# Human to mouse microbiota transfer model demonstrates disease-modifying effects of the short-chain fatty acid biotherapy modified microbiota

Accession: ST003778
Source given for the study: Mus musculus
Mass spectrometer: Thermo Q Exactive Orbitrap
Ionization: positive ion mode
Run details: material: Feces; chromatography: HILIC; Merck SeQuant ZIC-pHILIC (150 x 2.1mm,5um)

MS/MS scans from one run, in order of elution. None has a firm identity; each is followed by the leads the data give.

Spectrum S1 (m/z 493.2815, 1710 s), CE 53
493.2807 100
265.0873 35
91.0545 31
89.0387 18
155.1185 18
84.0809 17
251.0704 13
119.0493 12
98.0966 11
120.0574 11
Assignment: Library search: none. No formula scored well. Low-mass fragments fit 155.1185 C8H15N2O+, 91.0545 C7H7+, 89.0387 C7H5+. Possible markers: 91.0545 (benzyl or tropylium).

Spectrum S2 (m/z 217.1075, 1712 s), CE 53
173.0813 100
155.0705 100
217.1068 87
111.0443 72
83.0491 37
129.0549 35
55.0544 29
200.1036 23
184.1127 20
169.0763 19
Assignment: Best ion formula, uncertain: C10H17O5+.
Possible structures (probability): Lactone G (AA-DEG), O=C1CCCCC(=O)OCCOCCO1 as [M+H]+, p=8% | bis(2-hydroxyethyl) hexanedioate, O=C(CCCCC(=O)OCCO)OCCO as [M+H-H2O]+, p=4% | other, p=88%

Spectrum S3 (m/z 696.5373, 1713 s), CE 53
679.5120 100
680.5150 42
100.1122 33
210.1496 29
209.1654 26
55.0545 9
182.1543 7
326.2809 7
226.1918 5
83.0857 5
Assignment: Main product ions: 679.5120 C36H67N6O6+, 100.1122 C6H14N+. Tentatively O=C1CCCCC(=O)NCCCCCCNC(=O)CCCCC(=O)NCCCCCCNC(=O)CCCCC(=O)NCCCCCCN1 or a related isomer (C36H66N6O6, [M+NH4]+).
Possible structures for C36H66N6O6 [M+NH4]+ (probability): O=C1CCCCC(=O)NCCCCCCNC(=O)CCCCC(=O)NCCCCCCNC(=O)CCCCC(=O)NCCCCCCN1, p=42% | other, p=58%

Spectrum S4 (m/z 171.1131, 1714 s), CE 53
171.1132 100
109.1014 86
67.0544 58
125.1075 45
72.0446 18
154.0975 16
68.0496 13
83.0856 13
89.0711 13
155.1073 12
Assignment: Fragment formulas: 125.1075 C7H13N2+, 72.0446 C3H6NO+, 67.0544 C5H7+. Likely formula C8H14N2O2 ([M+H]+, ion C8H15N2O2+).

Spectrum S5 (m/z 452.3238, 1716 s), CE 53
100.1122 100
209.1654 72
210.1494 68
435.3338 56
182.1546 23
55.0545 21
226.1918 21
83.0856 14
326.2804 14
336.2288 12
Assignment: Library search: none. No formula scored well. Low-mass fragments fit 100.1122 C6H14N+, 83.0856 C6H11+, 55.0545 C4H7+.

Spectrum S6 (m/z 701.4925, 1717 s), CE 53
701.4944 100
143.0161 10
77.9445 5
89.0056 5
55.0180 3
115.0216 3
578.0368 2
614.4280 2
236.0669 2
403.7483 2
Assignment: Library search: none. No formula scored well. Low-mass fragments fit 55.0180 C3H3O+.

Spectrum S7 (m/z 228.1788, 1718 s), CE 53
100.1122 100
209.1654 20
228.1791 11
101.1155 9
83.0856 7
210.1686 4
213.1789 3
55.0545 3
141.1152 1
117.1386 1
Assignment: [M+H]+ of C12H22N2O2; best candidate, uncertain: 1,8-diazacyclotetradecane-2,7-dione, O=C1CCCCC(=O)NCCCCCCN1. The selected precursor is its M+1 isotope peak.

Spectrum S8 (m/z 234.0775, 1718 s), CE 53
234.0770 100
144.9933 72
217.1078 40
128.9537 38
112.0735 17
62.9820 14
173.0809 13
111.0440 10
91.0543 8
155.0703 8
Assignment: Best ion formula, uncertain: C7H17NNaO4S+.

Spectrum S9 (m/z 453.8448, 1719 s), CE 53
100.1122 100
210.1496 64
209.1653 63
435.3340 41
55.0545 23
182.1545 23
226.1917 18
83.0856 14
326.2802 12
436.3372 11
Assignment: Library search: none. No formula scored well. Low-mass fragments fit 100.1122 C6H14N+, 83.0856 C6H11+, 55.0545 C4H7+. The spectrum may be mixed.

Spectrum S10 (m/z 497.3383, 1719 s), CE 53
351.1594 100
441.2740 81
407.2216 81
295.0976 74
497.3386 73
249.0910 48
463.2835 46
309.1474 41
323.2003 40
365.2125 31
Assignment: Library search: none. Ranked ion formulas (unconfirmed): C30H45N2O4+ (score 0.66, explains 43%). Top candidate: [M+H]+ of C30H44N2O4.

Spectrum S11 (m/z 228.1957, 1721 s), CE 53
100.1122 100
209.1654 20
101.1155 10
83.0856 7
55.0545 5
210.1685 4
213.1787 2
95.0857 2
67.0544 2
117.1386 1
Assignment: Best ion formula, uncertain: C13H26NO2+. This spectrum alone may not be enough to confirm it. The spectrum may be mixed.
Possible structures for C13H25NO2 [M+H]+ (probability): 13-aminotridec-8-enoic acid, NCCCCC=CCCCCCCC(=O)O, p=35% | other, p=65%

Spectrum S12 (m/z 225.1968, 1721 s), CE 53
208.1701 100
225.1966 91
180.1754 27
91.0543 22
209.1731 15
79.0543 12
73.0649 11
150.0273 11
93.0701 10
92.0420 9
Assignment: Best ion formula, uncertain: C13H25N2O+. This spectrum alone may not be enough to confirm it.

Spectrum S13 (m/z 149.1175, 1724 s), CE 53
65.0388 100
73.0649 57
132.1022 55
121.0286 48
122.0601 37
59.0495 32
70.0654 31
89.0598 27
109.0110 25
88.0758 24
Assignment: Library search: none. No formula scored well. Low-mass fragments fit 73.0649 C4H9O+, 70.0654 C4H8N+, 59.0495 C3H7O+. Possible markers: 70.0654 (proline immonium). The spectrum may be mixed.

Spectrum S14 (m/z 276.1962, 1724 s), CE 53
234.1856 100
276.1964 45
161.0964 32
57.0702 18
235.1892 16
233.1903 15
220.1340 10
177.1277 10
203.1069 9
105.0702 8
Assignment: Likely formula C17H25NO2 ([M+H]+, ion C17H26NO2+).

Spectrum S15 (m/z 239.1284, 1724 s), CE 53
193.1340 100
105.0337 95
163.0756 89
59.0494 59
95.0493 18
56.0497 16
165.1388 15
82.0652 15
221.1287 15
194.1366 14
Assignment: Likely formula C13H18O4 ([M+H]+, ion C13H19O4+). This spectrum alone may not be enough to confirm it. The spectrum may be mixed.
Possible structures for C13H18O4 [M+H]+ (probability): 1-(2-hydroxypropoxy)propan-2-yl benzoate, CC(O)COCC(C)OC(=O)c1ccccc1, p=14% | 1-(1-hydroxypropan-2-yloxy)propan-2-yl benzoate, CC(CO)OCC(C)OC(=O)c1ccccc1, p=7% | 2-(2-hydroxypropoxy)propyl benzoate, CC(O)COC(C)COC(=O)c1ccccc1, p=6% | 3-(3-hydroxypropoxy)propyl benzoate, O=C(OCCCOCCCO)c1ccccc1, p=4% | 2-(1-hydroxypropan-2-yloxy)propyl benzoate, CC(CO)OC(C)COC(=O)c1ccccc1, p=3% | other, p=66%

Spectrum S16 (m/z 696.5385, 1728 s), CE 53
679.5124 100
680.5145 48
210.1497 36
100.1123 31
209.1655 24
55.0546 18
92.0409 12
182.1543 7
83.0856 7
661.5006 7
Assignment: Peaks explained: 679.5124 C36H67N6O6+, 210.1497 C12H20NO2+, 209.1655 C12H21N2O+, 100.1123 C6H14N+. Tentatively O=C1CCCCC(=O)NCCCCCCNC(=O)CCCCC(=O)NCCCCCCNC(=O)CCCCC(=O)NCCCCCCN1 or a related isomer (C36H66N6O6, [M+NH4]+).
Possible structures for C36H66N6O6 [M+NH4]+ (probability): O=C1CCCCC(=O)NCCCCCCNC(=O)CCCCC(=O)NCCCCCCNC(=O)CCCCC(=O)NCCCCCCN1, p=41% | other, p=59%

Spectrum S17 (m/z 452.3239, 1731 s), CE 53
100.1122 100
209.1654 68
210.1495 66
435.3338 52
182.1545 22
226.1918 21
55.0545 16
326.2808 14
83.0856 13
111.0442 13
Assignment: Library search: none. No formula scored well. Low-mass fragments fit 100.1122 C6H14N+, 83.0856 C6H11+, 55.0545 C4H7+.

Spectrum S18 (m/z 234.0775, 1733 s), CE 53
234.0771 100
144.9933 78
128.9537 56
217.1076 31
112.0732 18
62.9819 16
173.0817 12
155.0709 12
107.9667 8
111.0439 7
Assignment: Best ion formula, uncertain: C7H17NNaO4S+.

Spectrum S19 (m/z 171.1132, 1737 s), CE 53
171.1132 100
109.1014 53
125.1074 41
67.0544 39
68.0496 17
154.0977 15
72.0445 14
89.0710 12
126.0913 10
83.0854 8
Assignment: The ion is C8H15N2O2+.

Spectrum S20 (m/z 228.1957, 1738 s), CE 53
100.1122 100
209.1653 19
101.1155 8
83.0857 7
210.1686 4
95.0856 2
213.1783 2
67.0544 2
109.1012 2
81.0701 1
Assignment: Best ion formula, uncertain: C13H26NO2+. This spectrum alone may not be enough to confirm it. The spectrum may be mixed.
Possible structures for C13H25NO2 [M+H]+ (probability): 13-aminotridec-8-enoic acid, NCCCCC=CCCCCCCC(=O)O, p=35% | other, p=65%

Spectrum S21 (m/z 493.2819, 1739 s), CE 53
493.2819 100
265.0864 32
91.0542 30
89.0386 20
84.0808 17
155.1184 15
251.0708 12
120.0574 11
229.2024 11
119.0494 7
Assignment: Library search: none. Ranked ion formulas (unconfirmed): C28H37N4O4+ (score 0.35, explains 77%). Low-mass fragments fit 91.0542 C7H7+, 89.0386 C7H5+, 84.0808 C5H10N+. Possible markers: 91.0542 (benzyl or tropylium), 84.0808 (lysine or pipecolate immonium).

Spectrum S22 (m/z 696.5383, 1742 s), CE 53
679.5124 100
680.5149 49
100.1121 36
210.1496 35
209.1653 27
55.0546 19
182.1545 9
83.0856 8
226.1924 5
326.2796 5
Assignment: Tentatively O=C1CCCCC(=O)NCCCCCCNC(=O)CCCCC(=O)NCCCCCCNC(=O)CCCCC(=O)NCCCCCCN1 or a related isomer (C36H66N6O6, [M+NH4]+).
Possible structures for C36H66N6O6 [M+NH4]+ (probability): O=C1CCCCC(=O)NCCCCCCNC(=O)CCCCC(=O)NCCCCCCNC(=O)CCCCC(=O)NCCCCCCN1, p=41% | other, p=59%

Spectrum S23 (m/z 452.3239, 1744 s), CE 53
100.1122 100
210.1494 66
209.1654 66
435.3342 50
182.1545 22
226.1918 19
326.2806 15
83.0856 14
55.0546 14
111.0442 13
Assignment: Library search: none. No formula scored well. Low-mass fragments fit 100.1122 C6H14N+, 83.0856 C6H11+, 55.0546 C4H7+.

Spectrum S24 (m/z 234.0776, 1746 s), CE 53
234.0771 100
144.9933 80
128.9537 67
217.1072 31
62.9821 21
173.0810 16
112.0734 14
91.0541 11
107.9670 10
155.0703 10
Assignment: Best ion formula, uncertain: C7H17NNaO4S+.

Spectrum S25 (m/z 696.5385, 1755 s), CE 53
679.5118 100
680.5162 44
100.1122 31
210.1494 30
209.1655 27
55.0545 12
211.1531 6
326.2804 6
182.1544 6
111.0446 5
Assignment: Tentatively O=C1CCCCC(=O)NCCCCCCNC(=O)CCCCC(=O)NCCCCCCNC(=O)CCCCC(=O)NCCCCCCN1 or a related isomer (C36H66N6O6, [M+NH4]+).
Possible structures for C36H66N6O6 [M+NH4]+ (probability): O=C1CCCCC(=O)NCCCCCCNC(=O)CCCCC(=O)NCCCCCCNC(=O)CCCCC(=O)NCCCCCCN1, p=41% | other, p=59%

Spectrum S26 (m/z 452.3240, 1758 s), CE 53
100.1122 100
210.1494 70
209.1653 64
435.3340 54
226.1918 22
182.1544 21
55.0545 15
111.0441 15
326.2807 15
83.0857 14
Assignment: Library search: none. No formula scored well. Low-mass fragments fit 111.0441 C6H7O2+, 100.1122 C6H14N+, 55.0545 C4H7+.

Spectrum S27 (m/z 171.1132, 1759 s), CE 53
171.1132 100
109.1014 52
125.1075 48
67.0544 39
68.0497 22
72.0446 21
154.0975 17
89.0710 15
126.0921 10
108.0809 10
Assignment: Assigned ions: 126.0921 C7H12NO+, 125.1075 C7H13N2+, 89.0710 C3H9N2O+, 72.0446 C3H6NO+, 68.0497 C4H6N+, 67.0544 C5H7+. The ion is C8H15N2O2+.

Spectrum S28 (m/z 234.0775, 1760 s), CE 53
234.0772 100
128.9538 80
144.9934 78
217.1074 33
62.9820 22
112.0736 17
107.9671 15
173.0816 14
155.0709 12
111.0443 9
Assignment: Assigned ions: 144.9934 C3H6NaO3S+, 112.0736 C4H11NNaO+, 111.0443 C6H7O2+. Best ion formula, uncertain: C7H17NNaO4S+.

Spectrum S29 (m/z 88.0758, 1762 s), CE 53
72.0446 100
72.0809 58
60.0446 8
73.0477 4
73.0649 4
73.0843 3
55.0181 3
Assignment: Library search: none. Ranked ion formulas (unconfirmed): C4H10NO+ (score 0.85, explains 81%). Assuming C4H10NO+: assigned ions: 72.0446 C3H6NO+, 60.0446 C2H6NO+.

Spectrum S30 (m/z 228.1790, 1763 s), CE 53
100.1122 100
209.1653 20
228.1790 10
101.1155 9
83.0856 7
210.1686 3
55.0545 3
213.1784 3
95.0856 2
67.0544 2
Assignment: [M+H]+ of C12H22N2O2; best candidate, uncertain: 1,8-diazacyclotetradecane-2,7-dione, O=C1CCCCC(=O)NCCCCCCN1. The selected precursor is its M+1 isotope peak.
